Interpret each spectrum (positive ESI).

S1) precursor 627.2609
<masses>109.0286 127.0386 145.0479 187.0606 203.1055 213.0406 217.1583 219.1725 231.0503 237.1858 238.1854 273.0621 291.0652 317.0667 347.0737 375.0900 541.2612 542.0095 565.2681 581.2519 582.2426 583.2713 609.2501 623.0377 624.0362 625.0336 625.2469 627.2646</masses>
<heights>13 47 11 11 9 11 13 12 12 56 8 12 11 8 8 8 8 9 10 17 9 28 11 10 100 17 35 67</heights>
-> Precursor loses H2O to 609.2501, CO2 to 583.2713. Low-mass fragments fit 127.0386 C6H7O3+, 109.0286 C6H5O2+. Observed at 4.8 min.

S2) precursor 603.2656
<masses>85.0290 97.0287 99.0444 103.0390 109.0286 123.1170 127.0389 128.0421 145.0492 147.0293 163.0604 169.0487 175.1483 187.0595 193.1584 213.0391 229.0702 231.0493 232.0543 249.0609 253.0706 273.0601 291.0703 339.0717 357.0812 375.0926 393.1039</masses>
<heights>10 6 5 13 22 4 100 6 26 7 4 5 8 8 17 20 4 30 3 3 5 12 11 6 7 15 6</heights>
<ann>"C4H5O2+" "C5H5O2+" "C5H7O2+" "C4H7O3+" "C6H5O2+" "C9H15+" "C6H7O3+" "" "C6H9O4+" "C5H7O5+" "" "C8H9O4+" "C13H19+" "C8H11O5+" "C13H21O+" "C9H9O6+" "C10H13O6+" "C9H11O7+" "" "" "C12H13O6+" "C11H13O8+" "C11H15O9+" "C15H15O9+" "C15H17O10+" "C15H19O11+" ""</ann>
-> Ion C28H43O14+, likely [M+H]+ of C28H42O14; structure open. Observed at 4.9 min.

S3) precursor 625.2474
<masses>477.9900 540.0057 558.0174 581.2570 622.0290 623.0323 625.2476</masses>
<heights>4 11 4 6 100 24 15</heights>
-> Ion formula C28H42NaO14+; adduct and structure open. This ion alone may not settle the call. Much of the strong signal is not assigned to this ion. Observed at 4.9 min.

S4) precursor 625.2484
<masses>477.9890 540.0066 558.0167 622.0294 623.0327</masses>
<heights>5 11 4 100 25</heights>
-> Ion formula C28H42NaO14+; adduct and structure open. This ion alone may not settle the call. Much of the strong signal is not assigned to this ion. Observed at 4.9 min.

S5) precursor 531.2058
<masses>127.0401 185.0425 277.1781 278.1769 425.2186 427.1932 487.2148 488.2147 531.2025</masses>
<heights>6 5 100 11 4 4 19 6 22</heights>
<ann>"" "C6H10NaO5+" "C15H26NaO3+" "" "" "C19H32NaO9+" "C21H36NaO11+ loss of CO2" "" "C22H36NaO13+ precursor"</ann>
-> Ion C22H36NaO13+, likely [M+Na]+ of C22H36O13; structure open. A better scan would help confirm this. Observed at 5.0 min.

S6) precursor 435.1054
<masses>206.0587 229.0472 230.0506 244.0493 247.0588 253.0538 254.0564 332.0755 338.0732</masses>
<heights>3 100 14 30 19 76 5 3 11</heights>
<ann>"" "C11H10NaO4+" "" "C15H9NaO2+•" "" "" "" "" ""</ann>
-> [2M+Na]+ of C11H10O4, probably Citropten, COc1cc(OC)c2ccc(=O)oc2c1. This ion alone may not settle the call. Observed at 5.1 min.

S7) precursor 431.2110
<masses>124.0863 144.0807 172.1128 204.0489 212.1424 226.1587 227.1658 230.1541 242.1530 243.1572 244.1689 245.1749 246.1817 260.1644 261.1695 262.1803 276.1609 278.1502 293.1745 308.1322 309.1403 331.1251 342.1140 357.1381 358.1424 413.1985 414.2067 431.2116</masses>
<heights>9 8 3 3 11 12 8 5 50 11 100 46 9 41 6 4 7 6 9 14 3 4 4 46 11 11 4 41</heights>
<ann>"C6H10N3+" "C10H10N+" "" "" "C15H18N+" "C16H20N+" "" "C15H20NO+" "C16H20NO+" "" "C16H22NO+" "" "C11H24N3O3+" "C16H22NO2+" "" "C16H24NO2+" "" "C14H20N3O3+" "" "C16H22NO3S+" "" "C21H19N2S+" "" "C18H21N4O2S+ loss of C4H10O" "" "" "" "C22H31N4O3S+ precursor"</ann>
-> Ion C22H31N4O3S+, likely [M+H]+ of C22H30N4O3S; structure open. Observed at 5.6 min.

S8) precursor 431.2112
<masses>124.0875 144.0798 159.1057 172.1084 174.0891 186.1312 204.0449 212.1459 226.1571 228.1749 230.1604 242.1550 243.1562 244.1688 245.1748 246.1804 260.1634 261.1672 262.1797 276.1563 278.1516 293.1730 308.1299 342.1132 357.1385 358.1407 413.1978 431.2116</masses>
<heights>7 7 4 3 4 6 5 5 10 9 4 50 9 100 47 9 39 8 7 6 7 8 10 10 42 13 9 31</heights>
<ann>"C6H10N3+" "C10H10N+" "" "" "" "C10H20NS+" "" "C12H22NS+" "" "C16H22N+" "" "" "" "C16H22NO+" "" "" "" "" "C16H24NO2+" "" "" "" "" "" "C18H21N4O2S+ loss of C4H10O" "" "" "C22H31N4O3S+ precursor"</ann>
-> Ion C22H31N4O3S+, likely [M+H]+ of C22H30N4O3S; structure open. Observed at 5.6 min.

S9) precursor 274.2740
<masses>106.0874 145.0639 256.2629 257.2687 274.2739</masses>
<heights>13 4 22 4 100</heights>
<ann>"" "" "C16H34NO+ loss of H2O" "" "C16H36NO2+ precursor"</ann>
-> Ion formula C16H36NO2+; adduct and structure open. Observed at 5.8 min.
Ranked candidates: 0.30 Palmitic acid, CCCCCCCCCCCCCCCC(=O)O as [M+NH4]+; 0.05 Lauryldiethanolamine, CCCCCCCCCCCCN(CCO)CCO as [M+H]+; 0.65 not listed

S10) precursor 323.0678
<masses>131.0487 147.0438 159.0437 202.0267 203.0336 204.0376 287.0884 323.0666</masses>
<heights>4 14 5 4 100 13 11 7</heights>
<ann>"" "C9H7O2+" "C10H7O2+" "" "C11H7O4+" "" "" "C16H16ClO5+ precursor"</ann>
-> [M+H]+ of C16H15ClO5; best candidate, uncertain: CC(C)(Cl)C(O)COc1c2ccoc2cc2oc(=O)ccc12. Class: Coumarins and derivatives. Observed at 5.9 min.
Ranked candidates for C16H15ClO5 [M+H]+: 0.56 CC(C)(Cl)C(O)COc1c2ccoc2cc2oc(=O)ccc12; 0.03 CC(C)(Cl)C(O)COc1coc2cc3oc(=O)ccc3cc12 (in silico); 0.41 not listed

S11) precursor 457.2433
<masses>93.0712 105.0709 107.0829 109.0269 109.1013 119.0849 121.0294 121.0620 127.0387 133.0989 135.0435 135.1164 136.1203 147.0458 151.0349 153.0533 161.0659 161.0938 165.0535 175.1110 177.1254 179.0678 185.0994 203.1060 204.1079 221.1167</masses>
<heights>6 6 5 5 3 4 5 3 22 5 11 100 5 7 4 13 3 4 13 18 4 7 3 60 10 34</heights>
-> Low-mass fragments fit 135.1164 C10H15+, 127.0387 C6H7O3+. Observed at 5.9 min.

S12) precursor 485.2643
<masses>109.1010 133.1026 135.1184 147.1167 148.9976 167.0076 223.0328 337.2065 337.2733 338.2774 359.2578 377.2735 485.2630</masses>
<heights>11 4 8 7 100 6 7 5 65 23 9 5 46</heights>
<ann>"C8H13+" "" "" "C11H15+" "C2H7NaO4P+" "C2H9NaO5P+" "" "" "C21H37O3+" "" "" "" "C23H43NaO7P+ precursor"</ann>
-> Tentatively CCCCCC=CCC=CCCCCCCCC(=O)OCC(O)COP(=O)(O)OCC or a related isomer (C23H43O7P, [M+Na]+). Class: Glycerophospholipids. Observed at 7.5 min.
Ranked candidates for C23H43O7P [M+Na]+: 0.35 CCCCCC=CCC=CCCCCCCCC(=O)OCC(O)COP(=O)(O)OCC; 0.07 CCCCCC=CCC=CCCCCCCCC(=O)OCC(O)COP(=O)(OC)OC (in silico); 0.58 not listed

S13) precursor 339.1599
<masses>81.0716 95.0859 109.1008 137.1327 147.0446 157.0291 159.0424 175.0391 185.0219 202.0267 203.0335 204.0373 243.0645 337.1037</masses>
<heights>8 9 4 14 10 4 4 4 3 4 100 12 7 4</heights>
<ann>"" "C7H11+" "C8H13+" "C10H17+" "C9H7O2+" "" "" "C10H7O3+" "" "" "C11H7O4+" "" "C14H11O4+ loss of C7H12" ""</ann>
-> [M+H]+ of C21H22O4; probably 8-geranyloxypsoralen, CC(C)=CCCC(C)=CCOc1c2occc2cc2ccc(=O)oc12 or a near isomer. Observed at 7.6 min.
Ranked candidates for C21H22O4 [M+H]+: 0.26 8-geranyloxypsoralen, CC(C)=CCCC(C)=CCOc1c2occc2cc2ccc(=O)oc12; 0.08 CC1=C(COc2c3occc3cc3ccc(=O)oc23)CC(C)(C)CC1; 0.66 not listed

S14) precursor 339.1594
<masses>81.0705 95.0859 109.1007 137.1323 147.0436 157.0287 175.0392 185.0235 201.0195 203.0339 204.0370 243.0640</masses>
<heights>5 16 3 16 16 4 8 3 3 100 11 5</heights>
<ann>"C6H9+" "C7H11+" "" "C10H17+" "C9H7O2+" "" "C10H7O3+" "" "" "C11H7O4+" "" ""</ann>
-> [M+H]+ of C21H22O4; probably 8-geranyloxypsoralen, CC(C)=CCCC(C)=CCOc1c2occc2cc2ccc(=O)oc12 or a near isomer. Observed at 7.7 min.
Ranked candidates for C21H22O4 [M+H]+: 0.26 8-geranyloxypsoralen, CC(C)=CCCC(C)=CCOc1c2occc2cc2ccc(=O)oc12; 0.08 CC1=C(COc2c3occc3cc3ccc(=O)oc23)CC(C)(C)CC1; 0.66 not listed

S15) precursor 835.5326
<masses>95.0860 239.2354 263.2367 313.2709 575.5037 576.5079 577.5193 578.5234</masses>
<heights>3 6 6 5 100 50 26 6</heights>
<ann>"" "" "C18H31O+" "" "C37H67O4+" "" "C37H69O4+" ""</ann>
-> A weak lead: PI 34:2, C43H79O13P, [M+H]+. Observed at 9.0 min.

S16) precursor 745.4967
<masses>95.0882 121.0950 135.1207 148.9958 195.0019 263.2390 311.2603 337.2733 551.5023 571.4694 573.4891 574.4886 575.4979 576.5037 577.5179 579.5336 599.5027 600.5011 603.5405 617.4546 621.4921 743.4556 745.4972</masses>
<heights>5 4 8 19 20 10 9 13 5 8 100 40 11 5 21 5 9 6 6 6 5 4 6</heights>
<ann>"" "" "" "" "C3H9NaO6P+" "" "" "C21H37O3+" "" "" "C37H65O4+" "" "" "" "" "" "" "" "" "C34H66O7P+" "" "" "C38H75NaO10P+ precursor"</ann>
-> Best ion formula, uncertain: C38H75NaO10P+. Observed at 9.2 min.

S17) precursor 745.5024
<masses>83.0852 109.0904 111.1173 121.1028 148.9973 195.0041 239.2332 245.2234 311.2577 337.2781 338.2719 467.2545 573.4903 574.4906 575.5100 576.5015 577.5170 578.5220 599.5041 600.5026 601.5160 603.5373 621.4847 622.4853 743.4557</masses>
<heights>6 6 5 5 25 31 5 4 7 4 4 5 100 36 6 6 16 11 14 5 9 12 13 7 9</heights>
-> Ion formula C40H74O10P+; adduct and structure open. Observed at 9.4 min.

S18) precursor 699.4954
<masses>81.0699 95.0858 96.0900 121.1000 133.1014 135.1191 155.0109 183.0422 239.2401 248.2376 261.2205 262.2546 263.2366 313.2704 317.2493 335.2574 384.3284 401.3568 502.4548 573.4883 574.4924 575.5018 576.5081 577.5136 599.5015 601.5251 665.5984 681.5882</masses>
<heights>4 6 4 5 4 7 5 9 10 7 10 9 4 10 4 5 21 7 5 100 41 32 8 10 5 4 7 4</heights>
<ann>"" "C7H11+" "" "" "" "" "C3H8O5P+" "C5H12O5P+" "" "" "C18H29O+" "" "C18H31O+" "" "" "C21H35O3+" "" "" "" "C37H65O4+" "" "C37H67O4+" "" "" "C39H67O4+ loss of H5O4P" "" "" ""</ann>
-> Tentatively CCC=CCC=CCC=CCCCCCCCC(=O)OC(COC(=O)CCCCCCCCCCCCCCC)COP(=O)(O)OCC or a related isomer (C39H71O8P, [M+H]+). Class: Glycerophospholipids. A better scan would help confirm this. Observed at 9.7 min.
Ranked candidates for C39H71O8P [M+H]+: 0.61 CCC=CCC=CCC=CCCCCCCCC(=O)OC(COC(=O)CCCCCCCCCCCCCCC)COP(=O)(O)OCC; 0.39 not listed

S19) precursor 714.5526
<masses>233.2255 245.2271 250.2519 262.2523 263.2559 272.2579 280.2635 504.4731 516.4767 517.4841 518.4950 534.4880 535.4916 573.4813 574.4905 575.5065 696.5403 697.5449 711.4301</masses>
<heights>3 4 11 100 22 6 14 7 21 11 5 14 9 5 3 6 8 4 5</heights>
<ann>"" "" "C17H32N+" "C18H32N+" "" "C16H34NO2+" "C18H34NO+" "" "C34H62NO2+" "C34H63NO2+•" "" "C34H64NO3+" "" "" "" "" "C40H74NO8+ loss of H2O" "" ""</ann>
-> A weak lead: HexCer 34:2;O3, C40H75NO9, [M+H]+. Observed at 10.0 min.

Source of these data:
Source given for the study: food metagenome
Instrument: maXis
Preparation in this study: Standard ethanol extraction; C18 reversed-phase UHPLC; Bruker maXis Impact Q-TOF, positive polarity LC-MS/MS.
Study design: Untargeted metabolomics survey of many fruits, vegetables and herbs as part of the Global FoodOmics project. Each food item is extracted with ethanol and profiled by LC-MS/MS, with solvent blanks between samples.
Material: lemon peel
Method: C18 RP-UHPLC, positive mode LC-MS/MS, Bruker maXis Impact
Extract: ethanol
Data set: GFOP - Food - Plate2 fruit vegetable
MassIVE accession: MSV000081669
